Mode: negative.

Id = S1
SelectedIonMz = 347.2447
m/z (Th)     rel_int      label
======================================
112.9855     23
154.0623     199
171.1026     55           C9H15O3- (loss of C9H20O3)
201.1134     86           C10H17O4- (loss of C8H18O2)
211.1343     38
215.1292     36           C11H19O4- (loss of C7H16O2)
217.1443     22           C11H21O4- (loss of C7H14O2)
229.1453     26           C12H21O4- (loss of C6H14O2)
329.2338     147          C18H33O5- (loss of H2O)
347.2443     999          C18H35O6- precursor
-> C18H35O6-; most likely C18H36O6 as [M-H]-. No structure assigned. Class: Fatty Acyls. Confidence 0.98. tR 0.8 min. CE 30.
Chance of each structure for C18H36O6 [M-H]-: 9,10,12,13-Tetrahydroxyoctadecanoic acid, CCCCCC(O)C(O)CC(O)C(O)CCCCCCCC(=O)O 0.49; 9,10,11,12-tetrahydroxyoctadecanoic acid, CCCCCCC(O)C(O)C(O)C(O)CCCCCCCC(=O)O 0.06; none of these 0.45

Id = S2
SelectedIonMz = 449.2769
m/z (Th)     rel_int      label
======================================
75.0086      52           C2H3O3-
89.0241      38
112.9857     32
117.0190     27
135.0299     999          C4H7O5-
154.0623     29
171.1029     20
311.2234     105          C18H31O4- (loss of C4H10O5)
329.2337     462          C18H33O5- (loss of C4H8O4)
329.2561     26
-> Tentative composition C22H41O9-. Confidence 0.50. tR 0.8 min. CE 30.

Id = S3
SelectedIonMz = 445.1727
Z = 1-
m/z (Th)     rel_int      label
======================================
85.0655      94           C5H9O-
89.0241      108          C3H5O3-
105.0191     130          C3H5O4-
131.0460     160
131.0715     999          C6H11O3-
154.0624     86
237.1135     81           C13H17O4-
283.0615     304
307.1921     70
355.1761     629          C18H27O7- (loss of C2H2O4)
-> Tentative composition C20H29O11-. A better scan would help confirm this. Confidence 0.88. The spectrum may be mixed. tR 0.8 min. CE 30.
Chance of each structure for C19H28O9 [M+HCOO]-: CCC(C)C(O)C(=O)OCc1ccc(OC2OC(CO)C(O)C(O)C2O)cc1 (in silico) 0.11; none of these 0.89

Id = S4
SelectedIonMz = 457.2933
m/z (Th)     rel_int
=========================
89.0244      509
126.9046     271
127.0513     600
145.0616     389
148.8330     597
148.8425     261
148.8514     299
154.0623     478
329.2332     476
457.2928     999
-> Tentative composition C23H41N2O7-. This ion alone may not settle the call. tR 0.8 min. CE 30.

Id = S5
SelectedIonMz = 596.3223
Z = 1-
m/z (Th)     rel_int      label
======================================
139.1129     22
154.0618     40
171.1029     34
211.1336     28
224.0697     40
242.0795     24
293.2130     139          C18H29O3-
311.2231     999          C18H31O4-
329.2339     123          C18H33O5-
536.2997     378          C25H47NO9P- (loss of C2H4O2)
-> Tentatively the lipid LPC 18:2;O2 (C26H50NO9P, [M+HCOO]-). Confidence 0.76. tR 0.8 min. CE 30.

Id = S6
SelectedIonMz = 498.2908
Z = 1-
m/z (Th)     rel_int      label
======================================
154.0619     15
167.0348     9            C8H7O4-
168.0379     7
329.2344     6            C18H33O5- (loss of C8H11NOS)
330.2364     17           C25H30-•
498.2899     999          C26H44NO6S- precursor
-> Tentative composition C26H44NO6S-. A better scan would help confirm this. Confidence 0.73. tR 0.8 min. CE 30.
Chance of each structure for C26H45NO6S [M-H]-: Taurodeoxycholic acid, CC(CCC(=O)NCCS(=O)(=O)O)C1CCC2C3CCC4CC(O)CCC4(C)C3CC(O)C12C 0.24; CC(CCC(=O)NCCS(=O)(=O)O)C1CCC2C1C(C)CC1C2C(O)CC2CC(O)CCC21C 0.03; CC(CCC(=O)NCCOS(=O)(=O)O)C1CCC2C3CCC4CC(O)CCC4(C)C3CCC12C 0.03; none of these 0.70

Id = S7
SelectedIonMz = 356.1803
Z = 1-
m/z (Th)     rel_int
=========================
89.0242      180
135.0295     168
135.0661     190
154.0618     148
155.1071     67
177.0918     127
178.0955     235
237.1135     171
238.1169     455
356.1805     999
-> No confident formula. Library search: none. tR 0.8 min. CE 30.

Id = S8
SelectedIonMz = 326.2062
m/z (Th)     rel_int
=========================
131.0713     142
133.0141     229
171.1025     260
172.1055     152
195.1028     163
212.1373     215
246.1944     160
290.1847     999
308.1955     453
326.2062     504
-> Ion formula C18H29O5-; adduct and structure open. The selected precursor is its M+1 isotope peak. tR 0.8 min. CE 30.

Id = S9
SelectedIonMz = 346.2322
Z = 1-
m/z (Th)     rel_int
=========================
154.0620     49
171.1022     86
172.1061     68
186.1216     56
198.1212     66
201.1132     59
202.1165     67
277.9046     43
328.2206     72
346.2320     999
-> Ion formula C18H33O6-; adduct and structure open. The selected precursor is its M+1 isotope peak. tR 0.9 min. CE 30.

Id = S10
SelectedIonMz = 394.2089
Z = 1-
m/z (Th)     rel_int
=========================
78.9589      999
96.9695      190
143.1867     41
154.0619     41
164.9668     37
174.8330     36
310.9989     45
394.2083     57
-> C18H34O7P-; most likely C18H35O7P as [M-H]-. No structure assigned. The selected precursor is its M+1 isotope peak. Confidence 0.89. tR 0.9 min. CE 30.

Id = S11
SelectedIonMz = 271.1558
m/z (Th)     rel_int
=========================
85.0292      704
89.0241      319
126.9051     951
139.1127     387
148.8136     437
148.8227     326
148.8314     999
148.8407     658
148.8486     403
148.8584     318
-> Tentative composition C14H23O5-. A better scan would help confirm this. Some main peaks are unassigned, so the spectrum may be mixed. tR 0.9 min. CE 30.

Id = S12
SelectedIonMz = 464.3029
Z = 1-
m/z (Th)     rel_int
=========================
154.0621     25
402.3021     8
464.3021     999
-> Tentative composition C26H42NO6-. A better scan would help confirm this. tR 0.9 min. CE 30.

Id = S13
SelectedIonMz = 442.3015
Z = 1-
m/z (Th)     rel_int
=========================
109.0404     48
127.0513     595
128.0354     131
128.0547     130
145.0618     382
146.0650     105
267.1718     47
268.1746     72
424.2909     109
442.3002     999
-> C23H41N2O6-; most likely C23H42N2O6 as [M-H]-. No structure assigned. Class: Carboxylic acids and derivatives. The selected precursor is its M+1 isotope peak. Confidence 0.93. tR 0.9 min. CE 30.

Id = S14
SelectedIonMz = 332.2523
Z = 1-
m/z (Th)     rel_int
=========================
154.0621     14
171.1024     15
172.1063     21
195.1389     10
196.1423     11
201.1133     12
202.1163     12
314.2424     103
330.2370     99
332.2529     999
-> Ion formula C18H35O5-; adduct and structure open. The selected precursor is its M+1 isotope peak. tR 0.9 min. CE 30.

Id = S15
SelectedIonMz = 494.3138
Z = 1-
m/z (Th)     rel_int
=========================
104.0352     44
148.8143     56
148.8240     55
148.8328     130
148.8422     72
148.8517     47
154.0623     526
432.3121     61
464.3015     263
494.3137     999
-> Tentative composition C27H44NO7-. tR 0.9 min. CE 30.

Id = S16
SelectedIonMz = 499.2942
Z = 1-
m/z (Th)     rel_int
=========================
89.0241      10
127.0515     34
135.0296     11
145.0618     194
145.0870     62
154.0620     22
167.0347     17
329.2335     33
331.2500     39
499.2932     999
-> Tentative composition C26H44NO6S-. The selected precursor is its M+1 isotope peak. tR 0.9 min. CE 30.

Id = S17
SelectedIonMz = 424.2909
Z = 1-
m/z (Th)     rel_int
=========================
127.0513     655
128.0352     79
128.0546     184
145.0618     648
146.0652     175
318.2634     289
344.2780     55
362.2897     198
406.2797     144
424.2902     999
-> C23H39N2O5-; most likely C23H40N2O5 as [M-H]-. No structure assigned. Class: Carboxylic acids and derivatives. The selected precursor is its M+1 isotope peak. Confidence 0.90. tR 0.9 min. CE 30.

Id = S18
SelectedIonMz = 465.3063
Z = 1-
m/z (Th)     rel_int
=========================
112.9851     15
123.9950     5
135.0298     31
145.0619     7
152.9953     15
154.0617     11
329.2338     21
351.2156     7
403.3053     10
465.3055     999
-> Tentative composition C26H42NO6-. The selected precursor is its M+1 isotope peak. tR 0.9 min. CE 30.

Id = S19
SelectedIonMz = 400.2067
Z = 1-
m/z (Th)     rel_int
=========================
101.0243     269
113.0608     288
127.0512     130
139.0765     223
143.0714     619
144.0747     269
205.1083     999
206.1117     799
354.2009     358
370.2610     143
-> Ion formula C20H31O8-; adduct and structure open. The selected precursor is its M+1 isotope peak. Confidence 0.97. tR 0.9 min. CE 30.

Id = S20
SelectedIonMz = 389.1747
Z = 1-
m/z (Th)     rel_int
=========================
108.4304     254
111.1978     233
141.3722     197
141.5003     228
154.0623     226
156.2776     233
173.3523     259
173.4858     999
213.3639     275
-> Ion formula C19H30ClO6-; adduct and structure open. This ion alone may not settle the call. Some main peaks are unassigned, so the spectrum may be mixed. tR 0.9 min. CE 30.

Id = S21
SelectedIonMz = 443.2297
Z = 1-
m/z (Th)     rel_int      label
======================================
89.0244      999          C3H5O3-
112.9855     40
127.0512     31
145.0617     13
331.2511     13
-> Tentative composition C22H35O9-. This ion alone may not settle the call. Confidence 0.73. tR 0.9 min. CE 30.

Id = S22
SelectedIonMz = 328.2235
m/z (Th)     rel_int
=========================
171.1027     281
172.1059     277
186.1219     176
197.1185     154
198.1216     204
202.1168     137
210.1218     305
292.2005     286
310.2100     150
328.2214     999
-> No confident formula. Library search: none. tR 0.9 min. CE 30.

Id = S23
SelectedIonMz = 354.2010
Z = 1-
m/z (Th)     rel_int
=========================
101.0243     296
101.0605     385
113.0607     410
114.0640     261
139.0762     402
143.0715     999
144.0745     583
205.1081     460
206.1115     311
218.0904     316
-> C19H29O6-; most likely C19H30O6 as [M-H]-. No structure assigned. The selected precursor is its M+1 isotope peak. Confidence 0.81. tR 0.9 min. CE 30.

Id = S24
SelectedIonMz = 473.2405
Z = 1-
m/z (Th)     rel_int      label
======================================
118.0510     197
119.0349     999          C4H7O4-
154.0621     72
163.0766     48           C10H11O2-
171.1026     61           C9H15O3-
179.0717     222          C10H11O3-
247.1705     526          C16H23O2-
291.1602     279          C17H23O4- (loss of C6H14O6)
293.2126     203          C18H29O3- (loss of C5H8O7)
427.2337     254          C22H35O8- (loss of CH2O2)
-> Tentative composition C23H37O10-. Confidence 0.65. tR 0.9 min. CE 30.

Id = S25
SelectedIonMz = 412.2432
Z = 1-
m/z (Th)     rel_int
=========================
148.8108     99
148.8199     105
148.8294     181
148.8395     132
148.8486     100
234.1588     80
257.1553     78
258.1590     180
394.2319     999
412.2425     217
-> Ion formula C22H35O7-; adduct and structure open. The selected precursor is its M+1 isotope peak. tR 0.9 min. CE 30.

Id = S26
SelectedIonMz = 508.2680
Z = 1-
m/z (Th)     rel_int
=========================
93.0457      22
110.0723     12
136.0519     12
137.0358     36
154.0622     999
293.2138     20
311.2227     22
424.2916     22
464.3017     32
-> Ion formula C23H43NO9P-; adduct and structure open. A better scan would help confirm this. tR 1.0 min. CE 30.

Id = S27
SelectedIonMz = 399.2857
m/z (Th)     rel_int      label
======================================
85.0295      85           C4H5O2-
101.0244     143          C4H5O3-
101.0608     144          C5H9O2-
113.0608     200          C6H9O2-
127.0765     74           C7H11O2-
139.0765     169          C8H11O2-
143.0714     480          C7H11O3-
205.1084     999          C9H17O5- (loss of C12H22N2)
353.1974     151
399.2870     75           C21H39N2O5- precursor
-> C21H39N2O5-; most likely C21H40N2O5 as [M-H]-. No structure assigned. Class: Carboxylic acids and derivatives. A better scan would help confirm this. Confidence 0.92. The spectrum may be mixed. tR 1.0 min. CE 30.
Chance of each structure for C21H40N2O5 [M-H]-: NC(=O)CCC(NC(=O)CCCCCCCCCCCCCCCO)C(=O)O (in silico) 0.04; CCCCCCCCC(O)CCCCCCC(=O)NC(CCC(N)=O)C(=O)O (in silico) 0.04; CCCCCCC(O)CCCCCCCCC(=O)NC(CCC(N)=O)C(=O)O (in silico) 0.03; none of these 0.89

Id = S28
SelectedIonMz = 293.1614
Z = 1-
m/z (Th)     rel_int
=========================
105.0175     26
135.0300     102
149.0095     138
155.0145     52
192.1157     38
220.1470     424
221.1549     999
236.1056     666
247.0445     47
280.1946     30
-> Formula candidates: C14H21N4O3- (67% of fragment height). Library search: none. The spectrum may be mixed. tR 1.0 min. CE 30.

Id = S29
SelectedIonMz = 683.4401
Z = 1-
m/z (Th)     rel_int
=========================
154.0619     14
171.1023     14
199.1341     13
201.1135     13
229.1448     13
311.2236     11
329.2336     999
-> Formula candidates: C37H63O11- (93% of fragment height); C38H59N4O7- (100% of fragment height). If right, neutral C37H64O11, [M-H]-. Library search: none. tR 1.0 min. CE 30.

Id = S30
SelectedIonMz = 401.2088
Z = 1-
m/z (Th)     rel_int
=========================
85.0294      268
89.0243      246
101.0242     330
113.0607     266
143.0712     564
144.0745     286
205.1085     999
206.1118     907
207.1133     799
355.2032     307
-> Tentative composition C20H31O8-. The selected precursor is its M+2 isotope peak. tR 1.0 min. CE 30.

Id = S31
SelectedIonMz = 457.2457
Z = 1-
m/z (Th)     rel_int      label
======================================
89.0241      180          C3H5O3-
103.0034     236          C3H3O4-
103.0398     193          C4H7O3-
126.9046     296
135.0662     999          C5H11O4-
163.0766     205          C10H11O2-
221.1549     661          C14H21O2-
275.1658     171          C17H23O3- (loss of C6H15ClN2O2)
329.2327     229          C18H33O5- (loss of C5H5ClN2)
393.2281     216
-> Tentative composition C23H38ClN2O5-. This ion alone may not settle the call. Confidence 0.63. tR 1.0 min. CE 30.

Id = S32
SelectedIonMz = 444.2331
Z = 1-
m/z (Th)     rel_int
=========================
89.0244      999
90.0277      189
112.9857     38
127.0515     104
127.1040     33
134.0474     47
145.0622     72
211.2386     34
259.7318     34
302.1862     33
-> Formula candidates: C24H34N3O3S- (59% of fragment height). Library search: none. tR 1.0 min. CE 30.

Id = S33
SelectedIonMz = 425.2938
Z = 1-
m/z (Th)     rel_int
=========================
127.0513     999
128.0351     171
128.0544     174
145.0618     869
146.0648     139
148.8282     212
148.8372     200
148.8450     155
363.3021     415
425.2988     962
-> C23H39N2O5-; most likely C23H40N2O5 as [M-H]-. No structure assigned. The selected precursor is its M+2 isotope peak. Confidence 0.76. tR 1.0 min. CE 30.

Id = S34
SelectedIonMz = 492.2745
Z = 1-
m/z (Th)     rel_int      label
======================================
135.0297     28
152.9959     46           C3H6O5P-
171.1025     51           C9H15O3-
195.1392     71           C12H19O2-
196.0377     45           C5H11NO5P-
214.0487     39
277.2175     169          C18H29O2-
295.2281     999          C18H31O3- (loss of C5H12NO5P)
424.2911     67
492.2732     230          C23H43NO8P- precursor
-> Tentatively the lipid LPE 18:2;O (C23H44NO8P, [M-H]-). Confidence 0.91. tR 1.0 min. CE 30.

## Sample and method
Source: Helicoverpa armigera
MS platform: Thermo Fusion Tribrid Orbitrap
This injection: method: negative mode; treatment: artificial diet with rCanPI-7 protease inhibitor; material: whole larvae; medium: artificial diet; time: mid response (12-24 h); chromatography: Reversed phase; ACQUITY UPLC HSS T3 (100 x 2.1mm,1.8um)
Title: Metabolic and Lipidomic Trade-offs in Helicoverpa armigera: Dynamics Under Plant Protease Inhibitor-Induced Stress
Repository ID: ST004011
